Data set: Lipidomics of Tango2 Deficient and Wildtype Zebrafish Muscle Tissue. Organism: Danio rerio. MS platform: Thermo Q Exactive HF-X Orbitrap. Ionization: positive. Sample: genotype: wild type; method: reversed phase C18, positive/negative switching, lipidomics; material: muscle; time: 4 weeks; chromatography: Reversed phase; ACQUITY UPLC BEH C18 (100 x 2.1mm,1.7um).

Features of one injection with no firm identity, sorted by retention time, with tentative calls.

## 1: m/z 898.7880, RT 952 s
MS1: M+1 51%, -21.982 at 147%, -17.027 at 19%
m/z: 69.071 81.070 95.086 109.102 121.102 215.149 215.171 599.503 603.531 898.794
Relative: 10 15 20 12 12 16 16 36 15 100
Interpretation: Composition C57H104NO6+; not identified further. Estimated probability 1.00.
Annotated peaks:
- 898.794 = C57H104NO6+ precursor
- 121.102 = C9H13+
- 109.102 = C8H13+
- 95.086 = C7H11+
- 81.070 = C6H9+
- 69.071 = C5H9+

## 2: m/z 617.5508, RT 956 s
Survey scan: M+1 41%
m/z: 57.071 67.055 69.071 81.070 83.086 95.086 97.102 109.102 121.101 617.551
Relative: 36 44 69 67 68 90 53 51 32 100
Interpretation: Tentative composition C40H73O4+.
Annotated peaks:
- 617.551 = C40H73O4+ precursor
- 121.101 = C9H13+
- 109.102 = C8H13+
- 97.102 = C7H13+
- 95.086 = C7H11+
- 83.086 = C6H11+
- 81.070 = C6H9+
- 69.071 = C5H9+
- 67.055 = C5H7+
- 57.071 = C4H9+

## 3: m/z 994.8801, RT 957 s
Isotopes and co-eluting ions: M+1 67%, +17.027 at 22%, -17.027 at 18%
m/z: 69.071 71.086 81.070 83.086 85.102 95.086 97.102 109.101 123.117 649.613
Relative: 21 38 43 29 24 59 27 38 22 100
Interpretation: Composition C64H116NO6+; not identified further. Estimated probability 0.99.
Annotated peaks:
- 123.117 = C9H15+
- 109.101 = C8H13+
- 97.102 = C7H13+
- 95.086 = C7H11+
- 85.102 = C6H13+
- 83.086 = C6H11+
- 81.070 = C6H9+
- 71.086 = C5H11+
- 69.071 = C5H9+

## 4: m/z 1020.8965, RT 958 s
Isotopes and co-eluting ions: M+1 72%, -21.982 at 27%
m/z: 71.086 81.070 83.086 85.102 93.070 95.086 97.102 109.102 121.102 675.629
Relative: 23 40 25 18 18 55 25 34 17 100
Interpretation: Composition C66H118NO6+; not identified further. Estimated probability 0.97.
Annotated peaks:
- 121.102 = C9H13+
- 109.102 = C8H13+
- 97.102 = C7H13+
- 95.086 = C7H11+
- 93.070 = C7H9+
- 85.102 = C6H13+
- 83.086 = C6H11+
- 81.070 = C6H9+
- 71.086 = C5H11+

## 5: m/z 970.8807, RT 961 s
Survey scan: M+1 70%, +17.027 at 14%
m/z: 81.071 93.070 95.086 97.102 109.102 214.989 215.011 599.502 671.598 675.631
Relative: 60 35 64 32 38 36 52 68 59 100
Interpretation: C62H116NO6+; most likely C62H112O6 as [M+NH4]+. No structure assigned. Estimated probability 0.97.
Annotated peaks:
- 675.631 = C44H83O4+
- 671.598 = C44H79O4+
- 109.102 = C8H13+
- 97.102 = C7H13+
- 95.086 = C7H11+
- 93.070 = C7H9+
- 81.071 = C6H9+

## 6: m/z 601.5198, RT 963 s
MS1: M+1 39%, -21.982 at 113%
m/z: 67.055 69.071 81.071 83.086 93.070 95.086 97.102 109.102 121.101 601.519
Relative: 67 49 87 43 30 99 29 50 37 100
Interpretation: C39H69O4+; most likely C39H70O5 as [M+H-H2O]+. No structure assigned. Class: Glycerolipids. Estimated probability 0.90.
Annotated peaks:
- 601.519 = C39H69O4+ precursor
- 121.101 = C9H13+
- 109.102 = C8H13+
- 97.102 = C7H13+
- 95.086 = C7H11+
- 93.070 = C7H9+
- 83.086 = C6H11+
- 81.071 = C6H9+
- 69.071 = C5H9+
- 67.055 = C5H7+

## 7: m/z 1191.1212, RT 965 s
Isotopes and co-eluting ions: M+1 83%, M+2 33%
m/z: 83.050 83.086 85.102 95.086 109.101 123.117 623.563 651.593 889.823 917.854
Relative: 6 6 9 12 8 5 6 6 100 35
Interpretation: Tentative composition C75H148NO8+. Estimated probability 0.66.
Annotated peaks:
- 917.854 = C59H113O6+
- 889.823 = C57H109O6+
- 123.117 = C9H15+
- 109.101 = C8H13+
- 95.086 = C7H11+
- 85.102 = C6H13+
- 83.086 = C6H11+
- 83.050 = C5H7O+
Chance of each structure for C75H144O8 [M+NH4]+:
- CCCCCCCCCCCCCCCCCC(=O)OCC(COC(=O)CCCCCCCCCCCCCCC)(COC(=O)CCCCCCCCCCCCCCCCC)COC(=O)CCCCCCCCCCCCCCCCC: 0.24
- CCCCCCCCCCCCCCCCCC(=O)OCC(COC(=O)CCCCCCCCCCCCCCCC)OC(=O)CCCCCCCCCC(CCCCCCC)C(CCCCCCCCC)CCCCCCCC(=O)OC: 0.10
- none of these: 0.66

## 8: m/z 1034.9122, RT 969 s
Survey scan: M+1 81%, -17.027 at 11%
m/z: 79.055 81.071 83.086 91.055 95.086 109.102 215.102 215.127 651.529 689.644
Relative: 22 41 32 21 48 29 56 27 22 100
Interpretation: Composition C67H120NO6+; not identified further. Estimated probability 0.98.
Annotated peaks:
- 109.102 = C8H13+
- 95.086 = C7H11+
- 91.055 = C7H7+
- 83.086 = C6H11+
- 81.071 = C6H9+
- 79.055 = C6H7+

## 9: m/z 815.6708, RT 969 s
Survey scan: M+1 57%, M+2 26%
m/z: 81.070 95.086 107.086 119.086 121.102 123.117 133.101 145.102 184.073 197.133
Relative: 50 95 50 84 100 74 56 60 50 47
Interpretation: Low-mass fragments fit 145.102 C11H13+, 133.101 C10H13+, 123.117 C9H15+, 121.102 C9H13+, 119.086 C9H11+, 107.086 C8H11+, 95.086 C7H11+, 81.070 C6H9+.

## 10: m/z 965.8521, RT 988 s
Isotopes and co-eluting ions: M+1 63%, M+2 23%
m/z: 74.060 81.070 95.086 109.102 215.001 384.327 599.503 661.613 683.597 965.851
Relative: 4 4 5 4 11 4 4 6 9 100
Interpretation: Tentative composition C61H114NaO6+. A better scan would help confirm this. Estimated probability 0.89.
Annotated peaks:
- 965.851 = C61H114NaO6+ precursor
- 683.597 = C43H80NaO4+
- 661.613 = C41H82NaO4+
- 599.503 = C37H68NaO4+
- 109.102 = C8H13+
- 95.086 = C7H11+
- 81.070 = C6H9+

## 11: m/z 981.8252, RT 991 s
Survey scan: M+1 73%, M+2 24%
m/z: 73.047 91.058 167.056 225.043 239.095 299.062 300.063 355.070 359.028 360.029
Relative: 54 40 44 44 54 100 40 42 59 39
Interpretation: No confident match or formula.

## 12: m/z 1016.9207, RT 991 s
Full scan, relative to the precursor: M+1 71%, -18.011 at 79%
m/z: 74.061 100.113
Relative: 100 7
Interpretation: Low-mass fragments fit 100.113 C6H14N+, 74.061 C3H8NO+.

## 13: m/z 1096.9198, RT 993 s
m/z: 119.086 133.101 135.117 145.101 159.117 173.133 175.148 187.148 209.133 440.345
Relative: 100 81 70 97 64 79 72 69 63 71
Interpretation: Low-mass fragments fit 173.133 C13H17+, 145.101 C11H13+, 135.117 C10H15+, 133.101 C10H13+, 119.086 C9H11+.

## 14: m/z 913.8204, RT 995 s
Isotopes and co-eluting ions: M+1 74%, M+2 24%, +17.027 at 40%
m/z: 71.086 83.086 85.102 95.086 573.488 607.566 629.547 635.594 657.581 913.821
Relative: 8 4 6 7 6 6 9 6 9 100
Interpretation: Tentative composition C57H110NaO6+.
Annotated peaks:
- 913.821 = C57H110NaO6+ precursor
- 657.581 = C41H78NaO4+
- 607.566 = C37H76NaO4+
- 573.488 = C35H66NaO4+
- 95.086 = C7H11+
- 85.102 = C6H13+
- 83.086 = C6H11+
- 71.086 = C5H11+

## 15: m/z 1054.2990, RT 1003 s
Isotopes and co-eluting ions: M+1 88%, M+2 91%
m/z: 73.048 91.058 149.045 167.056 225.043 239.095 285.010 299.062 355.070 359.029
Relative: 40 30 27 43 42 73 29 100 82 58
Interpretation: Low-mass fragments fit 149.045 C5H9O5+.

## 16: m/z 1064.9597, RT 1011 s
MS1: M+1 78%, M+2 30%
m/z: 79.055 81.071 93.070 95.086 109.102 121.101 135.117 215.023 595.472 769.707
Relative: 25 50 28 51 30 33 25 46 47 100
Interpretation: Composition C69H126NO6+; not identified further. Estimated probability 0.99.
Annotated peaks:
- 595.472 = C39H63O4+
- 135.117 = C10H15+
- 121.101 = C9H13+
- 109.102 = C8H13+
- 95.086 = C7H11+
- 93.070 = C7H9+
- 81.071 = C6H9+
- 79.055 = C6H7+

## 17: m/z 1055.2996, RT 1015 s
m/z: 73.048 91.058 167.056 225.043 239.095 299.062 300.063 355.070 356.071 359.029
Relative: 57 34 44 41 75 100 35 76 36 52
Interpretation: Not annotated.

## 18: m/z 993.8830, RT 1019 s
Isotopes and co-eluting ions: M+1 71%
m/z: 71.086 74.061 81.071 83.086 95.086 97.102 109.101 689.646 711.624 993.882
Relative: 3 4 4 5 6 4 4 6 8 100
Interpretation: Composition C63H118NaO6+; not identified further. This ion alone may not settle the call. Estimated probability 0.98.
Annotated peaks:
- 993.882 = C63H118NaO6+ precursor
- 109.101 = C8H13+
- 97.102 = C7H13+
- 95.086 = C7H11+
- 83.086 = C6H11+
- 81.071 = C6H9+
- 71.086 = C5H11+

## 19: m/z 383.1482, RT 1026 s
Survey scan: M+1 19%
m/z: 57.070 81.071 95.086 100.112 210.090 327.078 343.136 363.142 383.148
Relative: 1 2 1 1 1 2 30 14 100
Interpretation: Mass differences fit HF to 363.142. Low-mass fragments fit 81.071 C6H9+.

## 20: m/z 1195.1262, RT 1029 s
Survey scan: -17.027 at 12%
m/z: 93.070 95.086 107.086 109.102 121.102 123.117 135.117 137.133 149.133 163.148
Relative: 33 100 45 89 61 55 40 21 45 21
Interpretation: Low-mass fragments fit 163.148 C12H19+, 149.133 C11H17+, 137.133 C10H17+, 135.117 C10H15+, 123.117 C9H15+, 121.102 C9H13+, 109.102 C8H13+, 107.086 C8H11+, 95.086 C7H11+, 93.070 C7H9+.

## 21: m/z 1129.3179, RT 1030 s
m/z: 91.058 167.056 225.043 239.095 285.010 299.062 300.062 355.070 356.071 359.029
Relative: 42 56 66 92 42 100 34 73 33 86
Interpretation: No confident match or formula.

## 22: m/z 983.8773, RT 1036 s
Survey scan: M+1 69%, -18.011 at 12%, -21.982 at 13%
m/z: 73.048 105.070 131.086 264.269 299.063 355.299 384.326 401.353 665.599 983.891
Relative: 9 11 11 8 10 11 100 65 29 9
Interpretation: Low-mass fragments fit 131.086 C10H11+, 105.070 C8H9+.

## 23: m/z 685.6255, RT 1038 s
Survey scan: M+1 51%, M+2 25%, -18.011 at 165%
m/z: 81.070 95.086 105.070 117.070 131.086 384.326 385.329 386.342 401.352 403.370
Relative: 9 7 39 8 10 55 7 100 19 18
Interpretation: Tentative composition C44H81N2O3+.

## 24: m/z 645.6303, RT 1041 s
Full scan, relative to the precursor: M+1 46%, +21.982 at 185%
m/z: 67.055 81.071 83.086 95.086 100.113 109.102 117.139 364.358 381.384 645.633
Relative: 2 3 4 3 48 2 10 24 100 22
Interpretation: [M+H]+ of C42H80N2O2; a weak lead is N-[6-[[(Z)-octadec-9-enoyl]amino]hexyl]octadec-9-enamide, CCCCCCCCC=CCCCCCCCC(=O)NCCCCCCNC(=O)CCCCCCCC=CCCCCCCCC or something close to it. Estimated probability 0.53.
Annotated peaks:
- 645.633 = C42H81N2O2+ precursor
- 381.384 = C24H49N2O+
- 364.358 = C24H46NO+
- 117.139 = C6H17N2+
- 100.113 = C6H14N+
Chance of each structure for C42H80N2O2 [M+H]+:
- N-[6-[[(Z)-octadec-9-enoyl]amino]hexyl]octadec-9-enamide, CCCCCCCCC=CCCCCCCCC(=O)NCCCCCCNC(=O)CCCCCCCC=CCCCCCCCC: 0.44
- none of these: 0.56

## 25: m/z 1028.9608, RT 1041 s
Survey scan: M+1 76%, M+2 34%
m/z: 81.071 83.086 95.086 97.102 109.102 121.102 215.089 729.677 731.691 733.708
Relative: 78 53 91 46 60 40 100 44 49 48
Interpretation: Tentative composition C66H126NO6+. Estimated probability 0.89.
Annotated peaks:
- 733.708 = C48H93O4+
- 729.677 = C48H89O4+
- 121.102 = C9H13+
- 109.102 = C8H13+
- 97.102 = C7H13+
- 95.086 = C7H11+
- 83.086 = C6H11+
- 81.071 = C6H9+

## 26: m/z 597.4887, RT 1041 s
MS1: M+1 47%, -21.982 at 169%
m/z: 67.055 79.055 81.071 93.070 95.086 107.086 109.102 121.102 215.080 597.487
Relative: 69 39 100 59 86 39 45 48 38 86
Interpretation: Tentative composition C39H65O4+.
Annotated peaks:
- 597.487 = C39H65O4+ precursor
- 121.102 = C9H13+
- 109.102 = C8H13+
- 107.086 = C8H11+
- 95.086 = C7H11+
- 93.070 = C7H9+
- 81.071 = C6H9+
- 79.055 = C6H7+
- 67.055 = C5H7+

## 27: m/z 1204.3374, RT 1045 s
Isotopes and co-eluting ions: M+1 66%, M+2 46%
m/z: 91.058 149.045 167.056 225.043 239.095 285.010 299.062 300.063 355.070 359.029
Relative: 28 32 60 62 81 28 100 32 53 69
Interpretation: Low-mass fragments fit 149.045 C5H9O5+.

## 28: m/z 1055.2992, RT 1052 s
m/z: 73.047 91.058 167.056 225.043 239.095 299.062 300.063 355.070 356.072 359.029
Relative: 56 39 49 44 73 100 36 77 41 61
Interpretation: Unassigned.

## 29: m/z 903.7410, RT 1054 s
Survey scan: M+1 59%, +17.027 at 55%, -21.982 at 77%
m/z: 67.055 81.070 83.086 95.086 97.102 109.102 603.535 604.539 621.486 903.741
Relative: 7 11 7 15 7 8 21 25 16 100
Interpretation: Tentative composition C57H100NaO6+. Estimated probability 0.75.
Annotated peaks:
- 903.741 = C57H100NaO6+ precursor
- 621.486 = C39H66NaO4+
- 603.535 = C37H72NaO4+
- 109.102 = C8H13+
- 97.102 = C7H13+
- 95.086 = C7H11+
- 83.086 = C6H11+
- 81.070 = C6H9+
- 67.055 = C5H7+

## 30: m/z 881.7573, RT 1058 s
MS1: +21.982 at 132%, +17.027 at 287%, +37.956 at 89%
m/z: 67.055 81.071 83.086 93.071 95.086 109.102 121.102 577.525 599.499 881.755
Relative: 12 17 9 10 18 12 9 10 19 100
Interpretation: Low-mass fragments fit 121.102 C9H13+, 109.102 C8H13+, 95.086 C7H11+, 93.071 C7H9+, 83.086 C6H11+, 81.071 C6H9+, 67.055 C5H7+.

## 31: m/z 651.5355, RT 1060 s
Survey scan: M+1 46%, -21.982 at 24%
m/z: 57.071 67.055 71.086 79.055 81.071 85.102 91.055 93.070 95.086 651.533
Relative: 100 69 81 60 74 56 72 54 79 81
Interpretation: Formula candidates: C43H71O4+ (97% of fragment height). The first would be C43H70O4 as [M+H]+. Assuming C43H71O4+: assigned ions: 95.086 C7H11+, 93.070 C7H9+, 91.055 C7H7+, 85.102 C6H13+, 81.071 C6H9+, 79.055 C6H7+, 71.086 C5H11+, 67.055 C5H7+, 57.071 C4H9+.

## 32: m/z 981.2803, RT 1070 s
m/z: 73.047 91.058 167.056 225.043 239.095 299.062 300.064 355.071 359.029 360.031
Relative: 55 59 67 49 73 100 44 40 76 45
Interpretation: Unassigned.

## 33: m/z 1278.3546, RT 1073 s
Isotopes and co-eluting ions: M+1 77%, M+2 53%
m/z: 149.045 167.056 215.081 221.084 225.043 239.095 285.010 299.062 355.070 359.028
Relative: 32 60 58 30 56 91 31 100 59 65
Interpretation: Likely siloxane background ion. Estimated probability 0.95.

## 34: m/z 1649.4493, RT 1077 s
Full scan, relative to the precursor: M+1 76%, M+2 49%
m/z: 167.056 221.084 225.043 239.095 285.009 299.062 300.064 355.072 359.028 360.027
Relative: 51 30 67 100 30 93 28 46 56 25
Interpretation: Likely siloxane background ion. Estimated probability 0.95.
